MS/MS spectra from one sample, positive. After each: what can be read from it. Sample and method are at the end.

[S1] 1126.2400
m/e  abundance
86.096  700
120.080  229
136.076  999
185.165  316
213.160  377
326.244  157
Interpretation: Fragments with one fitting formula: 136.076 C8H10NO+, 120.080 C8H10N+, 86.096 C5H12N+. Possible markers: 136.076 (tyrosine immonium), 120.080 (phenylalanine immonium), 86.096 (leucine or isoleucine immonium). Eluted at 498 s.

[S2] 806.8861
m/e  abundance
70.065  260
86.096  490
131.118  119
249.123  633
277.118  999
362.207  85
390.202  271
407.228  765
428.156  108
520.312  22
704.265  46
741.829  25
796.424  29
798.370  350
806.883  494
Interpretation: Fragments with one fitting formula: 131.118 C6H15N2O+, 86.096 C5H12N+, 70.065 C4H8N+. Possible markers: 86.096 (leucine or isoleucine immonium), 70.065 (proline immonium). Eluted at 522 s.

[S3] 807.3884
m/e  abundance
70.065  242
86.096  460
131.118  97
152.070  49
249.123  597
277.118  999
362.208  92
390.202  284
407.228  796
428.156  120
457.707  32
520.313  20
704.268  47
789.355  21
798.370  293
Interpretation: Fragments with one fitting formula: 131.118 C6H15N2O+, 86.096 C5H12N+, 70.065 C4H8N+. Possible markers: 86.096 (leucine or isoleucine immonium), 70.065 (proline immonium). Eluted at 523 s.

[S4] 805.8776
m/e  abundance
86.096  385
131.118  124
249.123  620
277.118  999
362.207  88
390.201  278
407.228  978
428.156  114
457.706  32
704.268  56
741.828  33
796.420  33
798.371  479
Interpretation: Fragments with one fitting formula: 131.118 C6H15N2O+, 86.096 C5H12N+. Possible markers: 86.096 (leucine or isoleucine immonium). Eluted at 524 s.

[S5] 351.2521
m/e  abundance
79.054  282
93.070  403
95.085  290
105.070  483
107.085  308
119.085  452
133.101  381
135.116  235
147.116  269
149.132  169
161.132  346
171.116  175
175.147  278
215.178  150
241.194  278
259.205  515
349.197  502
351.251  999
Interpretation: Ion C21H35O4+, likely [M+H]+ of C21H34O4; structure open. (p = 0.82). Eluted at 698 s.
Fragment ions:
79.054 C6H7+
93.070 C7H9+
95.085 C7H11+
105.070 C8H9+
107.085 C8H11+
119.085 C9H11+
133.101 C10H13+
135.116 C10H15+
147.116 C11H15+
149.132 C11H17+
161.132 C12H17+ (C9H18O4 lost)
171.116 C13H15+ (C8H20O4 lost)
175.147 C13H19+ (C8H16O4 lost)
215.178 C16H23+ (C5H12O4 lost)
241.194 C18H25+ (C3H10O4 lost)
259.205 C18H27O+ (C3H8O3 lost)
351.251 C21H35O4+ precursor

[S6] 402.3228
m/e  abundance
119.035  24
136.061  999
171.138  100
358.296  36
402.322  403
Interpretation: Ion C23H40N5O+, likely [M+H]+ of C23H39N5O; structure open. A better scan would help confirm this. (p = 0.81). Eluted at 935 s.
Ranked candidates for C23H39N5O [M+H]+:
CCCCCCCCCCCCCCCCCC(=O)Nc1ncnc2nc[nH]c12 (in silico), p=15%
something else, p=85%
Fragment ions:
136.061 C5H6N5+
402.322 C23H40N5O+ precursor

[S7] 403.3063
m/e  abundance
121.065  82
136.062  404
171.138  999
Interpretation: Ion C22H43O6+, likely [M+H]+ of C22H42O6; structure open. A better scan would help confirm this. (p = 0.73). Eluted at 962 s.
Ranked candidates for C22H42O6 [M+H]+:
Triethylene glycol bis(2-ethylhexanoate), CCCCC(CC)C(=O)OCCOCCOCCOC(=O)C(CC)CCCC, p=24%
CCCCC(CC)C(=O)OC(C)OCCOC(C)OC(=O)C(CC)CCCC, p=3%
something else, p=73%
Fragment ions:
121.065 C8H9O+
171.138 C10H19O2+

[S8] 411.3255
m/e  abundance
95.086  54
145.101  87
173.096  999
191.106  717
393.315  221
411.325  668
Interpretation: Ion formula C28H43O2+; adduct and structure open. Class: Steroids and steroid derivatives. (p = 1.00). Eluted at 980 s.
Ranked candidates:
Ergosterol peroxide, CC(C)C(C)C=CC(C)C1CCC2C1(C)CCC1C23C=CC2(CC(O)CCC12C)OO3 as [M+H-H2O]+, p=26%
C=C(CCC(C)C1CCC2C3=C(CCC21C)C1(C)CCC(O)CC1=CC3=O)C(C)C as [M+H]+ (in silico), p=12%
something else, p=62%
Fragment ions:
95.086 C7H11+
145.101 C11H13+
173.096 C12H13O+
191.106 C12H15O2+
393.315 C28H41O+ (H2O lost)
411.325 C28H43O2+ precursor

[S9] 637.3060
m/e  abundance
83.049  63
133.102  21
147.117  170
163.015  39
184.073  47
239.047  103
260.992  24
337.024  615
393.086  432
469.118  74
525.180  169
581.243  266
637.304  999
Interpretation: [M+H]+ of C33H50O8P2; best candidate, uncertain: CC(C)(C)c1ccc(OP2(=O)OCC3(CO2)COP(=O)(Oc2ccc(C(C)(C)C)cc2C(C)(C)C)OC3)c(C(C)(C)C)c1. (p = 0.64). Eluted at 987 s.
Ranked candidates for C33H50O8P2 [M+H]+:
CC(C)(C)c1ccc(OP2(=O)OCC3(CO2)COP(=O)(Oc2ccc(C(C)(C)C)cc2C(C)(C)C)OC3)c(C(C)(C)C)c1, p=64%
something else, p=36%
Fragment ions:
83.049 C5H7O+
147.117 C11H15+
163.015 C5H8O4P+
239.047 C11H12O4P+
393.086 C15H23O8P2+
525.180 C25H35O8P2+ (C8H16 lost)
581.243 C29H43O8P2+ (C4H8 lost)
637.304 C33H51O8P2+ precursor

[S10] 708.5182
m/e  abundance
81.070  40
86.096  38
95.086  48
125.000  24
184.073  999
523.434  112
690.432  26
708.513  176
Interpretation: Tentative composition C37H75NO9P+. Class: Glycerophospholipids. (p = 0.77). Eluted at 1008 s.
Ranked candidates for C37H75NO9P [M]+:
CCCCCCCCCCCCCCCC(=O)OCC(COP(=O)(O)OCC[N+](C)(C)C)OC(=O)CCCCCCCCCCCOC, p=9%
something else, p=91%
Fragment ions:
95.086 C7H11+
523.434 C32H59O5+ (C5H16NO4P lost)
708.513 C37H75NO9P+ precursor

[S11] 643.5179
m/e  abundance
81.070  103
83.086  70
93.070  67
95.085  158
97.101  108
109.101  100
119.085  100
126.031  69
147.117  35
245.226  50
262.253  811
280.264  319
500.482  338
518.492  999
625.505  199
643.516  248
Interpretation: Ion C36H72N2O5P+, likely [M+H]+ of C36H71N2O5P; structure open. (p = 0.73). Eluted at 1047 s.
Ranked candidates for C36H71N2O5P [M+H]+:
CCCCCCCCCC=CCCC=CC(O)C(COP(=O)(O)CCN)NC(=O)CCCCCCCCCCCCCCC, p=57%
something else, p=43%
Fragment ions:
81.070 C6H9+
83.086 C6H11+
93.070 C7H9+
95.085 C7H11+
97.101 C7H13+
109.101 C8H13+
119.085 C9H11+
126.031 C2H9NO3P+
245.226 C18H29+
262.253 C18H32N+
500.482 C34H62NO+ (C2H10NO4P lost)
518.492 C34H64NO2+ (C2H8NO3P lost)
625.505 C36H70N2O4P+ (H2O lost)
643.516 C36H72N2O5P+ precursor

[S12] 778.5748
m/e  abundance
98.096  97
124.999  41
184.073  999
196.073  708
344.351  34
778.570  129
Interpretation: Tentative composition C45H81NO7P+. (p = 0.77). Eluted at 1094 s.
Fragment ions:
98.096 C6H12N+
124.999 C2H6O4P+
196.073 C6H15NO4P+
778.570 C45H81NO7P+ precursor

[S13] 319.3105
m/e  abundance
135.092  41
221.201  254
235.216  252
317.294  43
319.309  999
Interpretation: Tentative composition C21H39N2+. (p = 0.71). Eluted at 1145 s.
Fragment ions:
135.092 C8H11N2+ (C13H28 lost)
221.201 C14H25N2+ (C7H14 lost)
235.216 C15H27N2+ (C6H12 lost)
319.309 C21H39N2+ precursor

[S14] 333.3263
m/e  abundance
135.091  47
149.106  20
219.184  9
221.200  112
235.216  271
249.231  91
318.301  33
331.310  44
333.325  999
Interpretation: Ion C22H41N2+, likely [M+H]+ of C22H40N2; structure open. A better scan would help confirm this. (p = 0.73). Eluted at 1191 s.
Ranked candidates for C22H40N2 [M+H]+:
2,3-dimethyl-5,6-dioctylpyrazine, CCCCCCCCc1nc(C)c(C)nc1CCCCCCCC, p=15%
2,5-dimethyl-3,6-dioctylpyrazine, CCCCCCCCc1nc(C)c(CCCCCCCC)nc1C, p=10%
2,6-dimethyl-3,5-dioctylpyrazine, CCCCCCCCc1nc(CCCCCCCC)c(C)nc1C, p=6%
2,5-dimethyl-4,6-dioctylpyrimidine, CCCCCCCCc1nc(C)nc(CCCCCCCC)c1C, p=4%
something else, p=65%
Fragment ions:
135.091 C8H11N2+ (C14H30 lost)
149.106 C9H13N2+ (C13H28 lost)
221.200 C14H25N2+ (C8H16 lost)
235.216 C15H27N2+ (C7H14 lost)
249.231 C16H29N2+ (C6H12 lost)
318.301 C21H38N2+•
333.325 C22H41N2+ precursor

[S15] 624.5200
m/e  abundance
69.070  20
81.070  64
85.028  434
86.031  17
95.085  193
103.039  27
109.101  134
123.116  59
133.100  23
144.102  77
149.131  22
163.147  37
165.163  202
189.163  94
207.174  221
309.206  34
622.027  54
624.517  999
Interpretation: Tentative formulas, best first: C37H70NO6+ (91% of fragment height). If C37H70NO6+: fragments: 309.206 C18H29O4+, 207.174 C14H23O+, 189.163 C14H21+, 165.163 C12H21+, 163.147 C12H19+, 149.131 C11H17+, 133.100 C10H13+, 123.116 C9H15+, 109.101 C8H13+, 103.039 C4H7O3+, 95.085 C7H11+, 85.028 C4H5O2+, 81.070 C6H9+, 69.070 C5H9+. Eluted at 1206 s.

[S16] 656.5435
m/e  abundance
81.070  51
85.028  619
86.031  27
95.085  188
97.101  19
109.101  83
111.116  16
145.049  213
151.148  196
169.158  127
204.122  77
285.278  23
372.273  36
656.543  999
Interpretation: Fragments with one fitting formula: 169.158 C11H21O+, 151.148 C11H19+, 109.101 C8H13+, 95.085 C7H11+, 85.028 C4H5O2+, 81.070 C6H9+. Eluted at 1209 s.

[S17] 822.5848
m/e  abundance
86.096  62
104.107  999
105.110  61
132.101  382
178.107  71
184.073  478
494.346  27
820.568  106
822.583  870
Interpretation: Fragments with one fitting formula: 132.101 C6H14NO2+, 104.107 C5H14NO+, 86.096 C5H12N+. Possible markers: 104.107 (choline). Eluted at 1211 s.

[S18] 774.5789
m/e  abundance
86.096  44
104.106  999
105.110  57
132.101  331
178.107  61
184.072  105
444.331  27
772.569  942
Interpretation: Tentative composition C46H78NO8+. Eluted at 1232 s.

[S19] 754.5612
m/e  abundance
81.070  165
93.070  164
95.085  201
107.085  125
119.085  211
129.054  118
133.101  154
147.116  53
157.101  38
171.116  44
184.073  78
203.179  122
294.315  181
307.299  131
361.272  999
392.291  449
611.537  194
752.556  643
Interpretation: Tentative composition C43H79NO7P+. The selected precursor is its M+2 isotope peak. (p = 0.66). Eluted at 1247 s.

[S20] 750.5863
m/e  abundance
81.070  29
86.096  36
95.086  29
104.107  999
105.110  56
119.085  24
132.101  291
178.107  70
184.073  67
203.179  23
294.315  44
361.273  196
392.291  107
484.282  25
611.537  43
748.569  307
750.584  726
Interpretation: Ion C44H80NO8+, likely [M+H]+ of C44H79NO8; structure open. Class: Glycerolipids. (p = 0.85). Eluted at 1255 s.
Fragment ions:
104.107 C5H14NO+
132.101 C6H14NO2+
178.107 C7H16NO4+
294.315 C20H40N+
361.273 C23H37O3+
392.291 C24H40O4+•
611.537 C41H71O3+ (C3H9NO5 lost)
750.584 C44H80NO8+ precursor

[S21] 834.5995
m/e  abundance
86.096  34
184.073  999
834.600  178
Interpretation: Probably PC 40:6, C48H84NO8P, as [M+H]+. (p = 0.84). Eluted at 1379 s.

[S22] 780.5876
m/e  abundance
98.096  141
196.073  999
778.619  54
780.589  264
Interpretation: Tentative composition C45H83NO7P+. Eluted at 1379 s.
Fragment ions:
98.096 C6H12N+
196.073 C6H15NO4P+
780.589 C45H83NO7P+ precursor

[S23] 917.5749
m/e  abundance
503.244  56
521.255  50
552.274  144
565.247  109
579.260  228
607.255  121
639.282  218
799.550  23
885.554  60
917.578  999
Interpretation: Ion C56H77N4O7+, likely [M+H]+ of C56H76N4O7; structure open. Class: Tetrapyrroles and derivatives. A better scan would help confirm this. (p = 0.70). Eluted at 1390 s.
Ranked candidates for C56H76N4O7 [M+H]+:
C=Cc1c(C)c2cc3nc(c4c5nc(cc6[nH]c(cc1[nH]2)c(C)c6CC)C(C)=C5C(=O)OC4(OC)C(=O)OC)C(CCC(=O)OCC=C(C)CCCC(C)CCCC(C)CCCC(C)C)C3C, p=26%
C=Cc1c2[nH]c(c1C)C=C1N=C(C(=C(O)C(=O)OC)C3=NC(=CC4=NC(=C2)C(C)=C4CC)C(C)=C3C(=O)OC)C(CCC(=O)OCC=C(C)CCCC(C)CCCC(C)CCCC(C)C)C1C, p=17%
something else, p=57%
Fragment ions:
552.274 C35H38NO5+
565.247 C35H35NO6+•
607.255 C35H35N4O6+
639.282 C36H39N4O7+
917.578 C56H77N4O7+ precursor

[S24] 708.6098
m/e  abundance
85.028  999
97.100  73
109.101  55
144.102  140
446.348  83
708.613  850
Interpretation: Tentative composition C43H82NO6+. A better scan would help confirm this. (p = 0.65). Eluted at 1409 s.
Fragment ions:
85.028 C4H5O2+
97.100 C7H13+
109.101 C8H13+
144.102 C7H14NO2+
446.348 C24H48NO6+
708.613 C43H82NO6+ precursor

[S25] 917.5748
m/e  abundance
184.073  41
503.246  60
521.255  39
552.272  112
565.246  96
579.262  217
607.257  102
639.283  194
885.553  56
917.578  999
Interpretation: Tentative composition C56H77N4O7+. (p = 0.63). Eluted at 1419 s.
Ranked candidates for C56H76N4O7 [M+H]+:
C=Cc1c(C)c2cc3nc(c4c5nc(cc6[nH]c(cc1[nH]2)c(C)c6CC)C(C)=C5C(=O)OC4(OC)C(=O)OC)C(CCC(=O)OCC=C(C)CCCC(C)CCCC(C)CCCC(C)C)C3C, p=50%
something else, p=50%
Fragment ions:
552.272 C35H38NO5+
565.246 C35H35NO6+•
579.262 C36H37NO6+•
885.553 C55H73N4O6+ (CH4O lost)
917.578 C56H77N4O7+ precursor

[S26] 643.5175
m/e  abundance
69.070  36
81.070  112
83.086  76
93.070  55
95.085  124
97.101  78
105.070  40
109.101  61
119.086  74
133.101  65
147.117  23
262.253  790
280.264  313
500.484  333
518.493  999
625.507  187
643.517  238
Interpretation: Ion C36H72N2O5P+, likely [M+H]+ of C36H71N2O5P; structure open. (p = 0.73). Eluted at 1422 s.
Ranked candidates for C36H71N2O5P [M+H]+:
CCCCCCCCCC=CCCC=CC(O)C(COP(=O)(O)CCN)NC(=O)CCCCCCCCCCCCCCC, p=35%
something else, p=65%
Fragment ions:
81.070 C6H9+
83.086 C6H11+
93.070 C7H9+
95.085 C7H11+
97.101 C7H13+
109.101 C8H13+
119.086 C9H11+
133.101 C10H13+
262.253 C18H32N+
280.264 C18H34NO+
518.493 C34H64NO2+ (C2H8NO3P lost)
625.507 C36H70N2O4P+ (H2O lost)
643.517 C36H72N2O5P+ precursor

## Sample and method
Source: Orbicella faveolata
Acquired on: impact II
Preparation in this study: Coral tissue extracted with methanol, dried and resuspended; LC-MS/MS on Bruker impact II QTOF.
Sample metadata: setting: ECA; material: coral tissue extract; time: Fall; health: healthy (SCTLD absent); treatment: amoxicillin and epoxy
Title: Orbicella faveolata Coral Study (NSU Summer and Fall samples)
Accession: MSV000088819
